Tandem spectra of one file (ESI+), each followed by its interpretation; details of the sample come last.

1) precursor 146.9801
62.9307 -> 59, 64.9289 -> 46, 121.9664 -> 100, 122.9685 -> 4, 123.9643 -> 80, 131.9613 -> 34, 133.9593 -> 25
Likely inorganic or metal-containing ion. Elutes at 12.1 min.

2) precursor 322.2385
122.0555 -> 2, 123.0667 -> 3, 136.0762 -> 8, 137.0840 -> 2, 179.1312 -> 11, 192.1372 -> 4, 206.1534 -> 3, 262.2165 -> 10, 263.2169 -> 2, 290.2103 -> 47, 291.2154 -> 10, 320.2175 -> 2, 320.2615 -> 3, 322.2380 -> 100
Tentatively methyl 12-(5-hydroxy-6-methyl-2-pyridinyl)dodecanoate, COC(=O)CCCCCCCCCCCc1ccc(O)c(C)n1 or a related isomer (C19H31NO3, [M+H]+). Elutes at 4.8 min.
Peaks: 136.0762 = C8H10NO+; 179.1312 = C11H17NO+•; 206.1534 = C13H20NO+; 262.2165 = C17H28NO+; 290.2103 = C18H28NO2+; 322.2380 = precursor
Ranked candidates for C19H31NO3 [M+H]+: methyl 12-(5-hydroxy-6-methyl-2-pyridinyl)dodecanoate, COC(=O)CCCCCCCCCCCc1ccc(O)c(C)n1 27%; something else 73%

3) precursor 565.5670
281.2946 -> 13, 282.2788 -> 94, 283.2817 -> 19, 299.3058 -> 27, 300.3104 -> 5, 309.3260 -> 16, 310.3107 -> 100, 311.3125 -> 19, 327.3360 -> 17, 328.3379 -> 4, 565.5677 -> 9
Likely N-[2-(hexadecanoylamino)ethyl]octadecanamide, CCCCCCCCCCCCCCCCCC(=O)NCCNC(=O)CCCCCCCCCCCCCCC or a close isomer (C36H72N2O2, [M+H]+). Elutes at 9.5 min.
Peaks: 281.2946 = C18H37N2+; 282.2788 = C18H36NO+; 299.3058 = C18H39N2O+; 309.3260 = C20H41N2+; 310.3107 = C20H40NO+; 327.3360 = C20H43N2O+; 565.5677 = precursor
Ranked candidates for C36H72N2O2 [M+H]+: N-[2-(hexadecanoylamino)ethyl]octadecanamide, CCCCCCCCCCCCCCCCCC(=O)NCCNC(=O)CCCCCCCCCCCCCCC 73%; something else 27%

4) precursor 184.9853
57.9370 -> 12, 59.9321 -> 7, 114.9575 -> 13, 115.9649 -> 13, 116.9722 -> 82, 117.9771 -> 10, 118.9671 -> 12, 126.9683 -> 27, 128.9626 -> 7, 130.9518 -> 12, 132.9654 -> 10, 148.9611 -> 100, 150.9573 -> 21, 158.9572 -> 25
Likely inorganic or metal-containing ion. Elutes at 10.9 min.

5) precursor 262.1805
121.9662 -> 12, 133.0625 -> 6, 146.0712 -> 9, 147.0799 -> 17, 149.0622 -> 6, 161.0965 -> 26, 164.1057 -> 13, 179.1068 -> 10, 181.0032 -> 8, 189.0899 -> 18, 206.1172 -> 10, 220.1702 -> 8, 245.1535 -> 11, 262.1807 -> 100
The ion is C16H24NO2+. A better scan would help confirm this. Elutes at 12.1 min.

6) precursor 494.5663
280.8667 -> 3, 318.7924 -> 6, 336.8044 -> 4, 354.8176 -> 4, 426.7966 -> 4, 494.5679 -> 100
Ion formula probably C34H72N+. A better scan would help confirm this. Elutes at 9.4 min.

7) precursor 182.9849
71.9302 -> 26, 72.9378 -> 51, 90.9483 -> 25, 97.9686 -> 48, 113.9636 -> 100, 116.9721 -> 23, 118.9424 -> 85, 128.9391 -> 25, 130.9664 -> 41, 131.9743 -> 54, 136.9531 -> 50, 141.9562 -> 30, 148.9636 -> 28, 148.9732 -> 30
Likely inorganic or metal-containing ion. Elutes at 12.4 min.

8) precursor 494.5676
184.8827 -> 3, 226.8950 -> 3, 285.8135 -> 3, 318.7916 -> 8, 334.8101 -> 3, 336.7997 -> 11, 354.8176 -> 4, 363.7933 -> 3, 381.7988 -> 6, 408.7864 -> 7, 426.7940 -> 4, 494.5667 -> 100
Likely inorganic or metal-containing ion. Elutes at 12.1 min.

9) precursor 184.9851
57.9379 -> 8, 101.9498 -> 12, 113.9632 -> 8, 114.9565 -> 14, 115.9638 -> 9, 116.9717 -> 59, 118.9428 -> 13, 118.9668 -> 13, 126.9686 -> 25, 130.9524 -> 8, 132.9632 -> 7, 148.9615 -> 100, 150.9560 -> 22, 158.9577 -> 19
Likely inorganic or metal-containing ion. Elutes at 12.2 min.

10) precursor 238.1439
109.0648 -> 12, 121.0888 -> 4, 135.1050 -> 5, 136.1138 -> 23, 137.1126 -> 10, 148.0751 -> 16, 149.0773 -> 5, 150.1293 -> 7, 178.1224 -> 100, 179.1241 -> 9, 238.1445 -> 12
Likely formula C13H19NO3 ([M+H]+, ion C13H20NO3+). Elutes at 4.9 min.
Peaks: 109.0648 = C7H9O+; 148.0751 = C9H10NO+; 178.1224 = C11H16NO+; 238.1445 = precursor

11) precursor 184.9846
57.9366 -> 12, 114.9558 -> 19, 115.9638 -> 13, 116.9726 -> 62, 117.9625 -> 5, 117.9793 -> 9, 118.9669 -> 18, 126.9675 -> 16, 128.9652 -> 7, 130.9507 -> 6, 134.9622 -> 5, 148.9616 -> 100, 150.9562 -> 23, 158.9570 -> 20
Likely inorganic or metal-containing ion. Elutes at 11.4 min.

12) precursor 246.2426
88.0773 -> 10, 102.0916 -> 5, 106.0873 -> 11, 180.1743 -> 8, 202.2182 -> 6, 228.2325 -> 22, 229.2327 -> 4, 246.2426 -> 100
The ion is C14H32NO2+. A better scan would help confirm this. Elutes at 4.6 min.
Peaks: 102.0916 = C5H12NO+; 180.1743 = C12H22N+; 228.2325 = C14H30NO+; 246.2426 = precursor
Ranked candidates: Myristic acid, CCCCCCCCCCCCCC(=O)O as [M+NH4]+ 30%; 2-[decyl(ethyl)amino]ethane-1,1-diol, CCCCCCCCCCN(CC)CC(O)O as [M+H]+ 3%; something else 67%

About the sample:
Organism: Mus musculus
Acquired on: impact
Study design: Untargeted LC-MS/MS metabolomics of a large set of mouse-derived samples arranged in 96-well plates, with solvent blanks, 50% methanol controls and standard mix QCs.
Method: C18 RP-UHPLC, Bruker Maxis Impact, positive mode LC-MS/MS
